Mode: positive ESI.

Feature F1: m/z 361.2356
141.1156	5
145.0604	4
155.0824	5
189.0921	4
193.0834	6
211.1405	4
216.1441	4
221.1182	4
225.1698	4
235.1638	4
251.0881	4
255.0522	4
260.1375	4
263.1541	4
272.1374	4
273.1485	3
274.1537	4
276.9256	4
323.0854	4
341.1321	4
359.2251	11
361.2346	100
Tentative composition C22H33O4+. This scan alone may not settle the call. tR 359 s.

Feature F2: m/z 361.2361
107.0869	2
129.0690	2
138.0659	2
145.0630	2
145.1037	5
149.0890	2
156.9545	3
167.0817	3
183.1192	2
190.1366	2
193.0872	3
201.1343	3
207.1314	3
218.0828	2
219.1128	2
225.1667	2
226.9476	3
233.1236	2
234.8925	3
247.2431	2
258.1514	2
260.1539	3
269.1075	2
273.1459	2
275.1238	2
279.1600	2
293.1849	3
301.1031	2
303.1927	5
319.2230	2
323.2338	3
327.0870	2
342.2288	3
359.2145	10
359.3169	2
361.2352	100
Tentative composition C22H33O4+. This scan alone may not settle the call. tR 361 s.

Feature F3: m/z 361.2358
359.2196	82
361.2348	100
Tentative composition C22H33O4+. This scan alone may not settle the call. tR 378 s.

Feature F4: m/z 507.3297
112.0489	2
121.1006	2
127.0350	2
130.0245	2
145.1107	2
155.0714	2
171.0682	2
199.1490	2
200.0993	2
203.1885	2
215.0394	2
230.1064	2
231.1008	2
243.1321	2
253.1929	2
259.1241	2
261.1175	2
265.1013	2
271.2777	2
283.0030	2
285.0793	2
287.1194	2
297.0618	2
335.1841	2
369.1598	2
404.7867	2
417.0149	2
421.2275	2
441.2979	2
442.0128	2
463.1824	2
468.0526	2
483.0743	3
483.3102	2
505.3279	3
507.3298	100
Tentative composition C29H47O7+. This scan alone may not settle the call. tR 394 s.

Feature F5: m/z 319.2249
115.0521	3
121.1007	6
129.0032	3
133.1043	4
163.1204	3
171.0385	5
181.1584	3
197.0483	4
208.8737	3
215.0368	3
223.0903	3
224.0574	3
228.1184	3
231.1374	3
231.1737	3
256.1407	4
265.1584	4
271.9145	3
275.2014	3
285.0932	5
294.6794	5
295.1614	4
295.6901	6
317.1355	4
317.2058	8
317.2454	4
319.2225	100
Tentative composition C20H31O3+. This scan alone may not settle the call. tR 399 s.

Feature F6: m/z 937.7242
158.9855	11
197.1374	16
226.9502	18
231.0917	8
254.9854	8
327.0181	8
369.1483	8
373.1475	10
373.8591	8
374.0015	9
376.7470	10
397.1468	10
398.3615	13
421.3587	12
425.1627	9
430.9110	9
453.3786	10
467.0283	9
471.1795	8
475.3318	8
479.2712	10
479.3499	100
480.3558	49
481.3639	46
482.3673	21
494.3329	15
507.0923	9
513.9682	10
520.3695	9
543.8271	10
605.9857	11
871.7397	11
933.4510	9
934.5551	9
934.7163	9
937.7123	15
Tentative composition C60H96NaO6+. What was isolated is the M+2 isotope of that ion. Confidence 0.52. tR 506 s.

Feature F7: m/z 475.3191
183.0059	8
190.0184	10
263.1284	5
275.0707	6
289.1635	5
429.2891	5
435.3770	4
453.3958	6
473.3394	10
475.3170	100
Tentative composition C30H44NaO3+. Another ion of the same compound would help confirm this. tR 517 s.

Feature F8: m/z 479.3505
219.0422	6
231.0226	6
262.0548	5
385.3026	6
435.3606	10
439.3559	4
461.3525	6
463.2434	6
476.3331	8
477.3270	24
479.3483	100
Tentative composition C30H48NaO3+. tR 520 s.

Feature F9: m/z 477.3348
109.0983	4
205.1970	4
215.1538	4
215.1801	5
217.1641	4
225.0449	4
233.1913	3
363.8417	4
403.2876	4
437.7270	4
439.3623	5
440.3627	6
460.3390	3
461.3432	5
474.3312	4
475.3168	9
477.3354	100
Tentative composition C30H46NaO3+. Another ion of the same compound would help confirm this. tR 526 s.

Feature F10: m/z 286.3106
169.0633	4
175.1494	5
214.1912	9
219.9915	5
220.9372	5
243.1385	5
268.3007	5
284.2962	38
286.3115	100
The ion is C18H40NO+. This scan alone may not settle the call. tR 540 s.

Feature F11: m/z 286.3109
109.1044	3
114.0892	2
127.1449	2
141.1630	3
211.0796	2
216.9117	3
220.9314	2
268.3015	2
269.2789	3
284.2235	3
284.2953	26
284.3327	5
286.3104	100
Tentative composition C18H40NO+. This scan alone may not settle the call. tR 547 s.

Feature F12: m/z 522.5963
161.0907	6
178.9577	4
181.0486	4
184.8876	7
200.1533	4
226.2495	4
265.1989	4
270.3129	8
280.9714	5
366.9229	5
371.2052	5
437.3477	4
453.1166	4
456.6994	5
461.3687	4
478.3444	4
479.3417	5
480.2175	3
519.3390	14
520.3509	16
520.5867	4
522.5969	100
Tentative composition C36H76N+. This scan alone may not settle the call. tR 547 s.

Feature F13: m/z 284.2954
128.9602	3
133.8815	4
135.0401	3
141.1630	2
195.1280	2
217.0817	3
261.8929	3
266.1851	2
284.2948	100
Tentative composition C18H38NO+. tR 632 s.

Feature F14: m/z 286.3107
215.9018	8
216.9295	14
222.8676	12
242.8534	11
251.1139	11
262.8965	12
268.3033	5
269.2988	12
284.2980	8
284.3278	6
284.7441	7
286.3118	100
The ion is C18H40NO+. This scan alone may not settle the call. tR 644 s.

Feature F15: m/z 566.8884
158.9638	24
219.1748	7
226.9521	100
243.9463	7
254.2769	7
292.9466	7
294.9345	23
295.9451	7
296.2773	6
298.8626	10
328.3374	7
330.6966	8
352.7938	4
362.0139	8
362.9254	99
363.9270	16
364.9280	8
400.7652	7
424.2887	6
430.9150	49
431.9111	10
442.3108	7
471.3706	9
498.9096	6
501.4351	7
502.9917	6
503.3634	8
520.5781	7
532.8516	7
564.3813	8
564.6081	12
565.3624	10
Likely inorganic or metal-containing ion. Confidence 0.80. tR 653 s.

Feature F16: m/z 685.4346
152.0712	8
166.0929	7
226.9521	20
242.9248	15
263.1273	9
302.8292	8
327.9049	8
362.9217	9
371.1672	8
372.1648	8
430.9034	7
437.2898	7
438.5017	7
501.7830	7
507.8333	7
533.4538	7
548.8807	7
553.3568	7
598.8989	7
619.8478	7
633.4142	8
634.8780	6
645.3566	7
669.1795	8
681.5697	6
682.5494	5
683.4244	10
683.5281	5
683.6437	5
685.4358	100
The ion is C42H63NaO4P+. Another ion of the same compound would help confirm this. tR 654 s.

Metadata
Sample origin: Cyanobacteria
Mass spectrometer: maXis
Preparation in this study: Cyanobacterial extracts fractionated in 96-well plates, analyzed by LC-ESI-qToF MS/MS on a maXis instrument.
Method: LC-ESI-qToF MS/MS, maXis
Study: Cyanobacteria
